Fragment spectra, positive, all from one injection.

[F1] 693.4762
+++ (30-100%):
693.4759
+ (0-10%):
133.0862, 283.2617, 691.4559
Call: Best ion formula, uncertain: C36H69O12+. Estimated probability 0.53. Eluted at 8.7 min.
Possible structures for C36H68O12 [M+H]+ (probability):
  33% CCCCCCCCCCCCCCCC(=O)OCCOCCOCCOCCOCCOCCOCCOC(=O)CCCCC(=O)O
  67% not listed
Peak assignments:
  133.0862 C6H13O3+
  283.2617 C18H35O2+
  693.4759 precursor

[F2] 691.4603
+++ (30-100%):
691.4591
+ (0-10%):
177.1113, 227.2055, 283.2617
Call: Tentatively CCCCCCCCCCCCCC(=O)OCCOCCOCCOCCOCCOCCOCCOCCOCCOCCO or a related isomer (C34H68O12, [M+Na]+). Likely class: Fatty Acyls. Another ion of the same compound would help confirm this. Estimated probability 0.54. Eluted at 8.8 min.
Peak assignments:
  283.2617 C18H35O2+
  691.4591 precursor

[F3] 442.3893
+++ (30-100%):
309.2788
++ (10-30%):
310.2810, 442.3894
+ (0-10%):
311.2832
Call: Best ion formula, uncertain: C26H52NO4+. A better scan would help confirm this. Estimated probability 0.87. Eluted at 8.8 min.
Peak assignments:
  309.2788 C20H37O2+
  442.3894 precursor

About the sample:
Species named by the depositors: Homo sapiens
Instrument: maXis
Run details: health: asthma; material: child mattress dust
Data set: Mattress Dust
